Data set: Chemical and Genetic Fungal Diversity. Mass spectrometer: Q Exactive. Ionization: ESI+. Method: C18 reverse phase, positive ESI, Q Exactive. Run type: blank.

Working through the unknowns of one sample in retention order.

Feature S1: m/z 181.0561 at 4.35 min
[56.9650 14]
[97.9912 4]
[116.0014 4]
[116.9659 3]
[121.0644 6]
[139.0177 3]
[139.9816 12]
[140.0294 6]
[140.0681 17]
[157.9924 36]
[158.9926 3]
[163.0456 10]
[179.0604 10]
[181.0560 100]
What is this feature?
Precursor loses H2O to 163.0456. Low-mass fragments fit 121.0644 C8H9O+.

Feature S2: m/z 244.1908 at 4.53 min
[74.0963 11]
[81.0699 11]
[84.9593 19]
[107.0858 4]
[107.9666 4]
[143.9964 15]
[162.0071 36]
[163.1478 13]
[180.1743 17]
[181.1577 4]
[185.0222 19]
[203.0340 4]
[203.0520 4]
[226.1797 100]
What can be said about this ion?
[M+H]+ of C13H25NO3; a weak lead is N-Undecanoylglycine, CCCCCCCCCCC(=O)NCC(=O)O or something close to it. (p = 0.68).
Fragment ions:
- m/z 226.1797 C13H24NO2+
- m/z 181.1577 C12H21O+
- m/z 180.1743 C12H22N+
- m/z 163.1478 C12H19+
- m/z 107.0858 C8H11+
- m/z 81.0699 C6H9+
- m/z 74.0963 C4H12N+
Chance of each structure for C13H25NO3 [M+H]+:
- N-Undecanoylglycine, CCCCCCCCCCC(=O)NCC(=O)O: 68%
- other: 32%

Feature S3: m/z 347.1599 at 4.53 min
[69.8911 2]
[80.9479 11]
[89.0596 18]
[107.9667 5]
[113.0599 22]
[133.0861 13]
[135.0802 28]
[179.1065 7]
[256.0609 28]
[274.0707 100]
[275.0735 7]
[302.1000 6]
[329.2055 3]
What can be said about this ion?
Tentative composition C18H23N2O5+. This scan alone may not settle the call. (p = 0.80).
Fragment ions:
- m/z 274.0707 C14H12NO5+
- m/z 179.1065 C11H15O2+
- m/z 135.0802 C9H11O+
- m/z 113.0599 C6H9O2+

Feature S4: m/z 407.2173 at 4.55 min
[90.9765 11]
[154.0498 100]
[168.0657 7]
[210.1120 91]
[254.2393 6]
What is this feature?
Low-mass fragments fit 168.0657 C8H10NO3+, 154.0498 C7H8NO3+. Ranked ion formulas (unconfirmed): C21H31N2O6+ (79% of fragment height).

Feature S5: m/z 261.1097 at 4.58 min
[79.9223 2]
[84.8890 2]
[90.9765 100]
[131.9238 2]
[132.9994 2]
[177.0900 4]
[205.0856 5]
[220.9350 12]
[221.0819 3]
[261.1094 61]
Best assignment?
The ion is C13H18NaO4+. Another ion of the same compound would help confirm this.

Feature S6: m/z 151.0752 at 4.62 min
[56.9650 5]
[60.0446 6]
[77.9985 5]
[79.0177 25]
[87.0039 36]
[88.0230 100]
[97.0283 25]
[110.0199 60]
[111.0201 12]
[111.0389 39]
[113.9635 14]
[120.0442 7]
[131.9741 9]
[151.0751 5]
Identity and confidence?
The ion is C9H11O2+. This scan alone may not settle the call. Some main peaks are unassigned, so the spectrum may be mixed.

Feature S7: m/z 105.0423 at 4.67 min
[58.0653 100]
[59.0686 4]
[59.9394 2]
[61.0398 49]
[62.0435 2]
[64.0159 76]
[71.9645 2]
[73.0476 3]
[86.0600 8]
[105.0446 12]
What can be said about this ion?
No annotation.

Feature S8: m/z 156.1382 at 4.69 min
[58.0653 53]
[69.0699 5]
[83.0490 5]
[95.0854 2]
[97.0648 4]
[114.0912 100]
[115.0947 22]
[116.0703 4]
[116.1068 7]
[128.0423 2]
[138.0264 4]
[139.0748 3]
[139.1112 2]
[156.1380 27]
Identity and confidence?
C9H18NO+; most likely C9H17NO as [M+H]+. No structure assigned. (p = 0.80).
Fragment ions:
- m/z 156.1380 C9H18NO+ (precursor)
- m/z 116.1068 C6H14NO+
- m/z 114.0912 C6H12NO+
- m/z 97.0648 C6H9O+
- m/z 83.0490 C5H7O+
- m/z 69.0699 C5H9+
- m/z 58.0653 C3H8N+
Chance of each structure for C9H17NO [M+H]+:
- Triacetonamine, CC1(C)CC(=O)CC(C)(C)N1: 30%
- 3-amino-3,5,5-trimethylcyclohexan-1-one, CC1(C)CC(=O)CC(C)(N)C1: 18%
- other: 52%
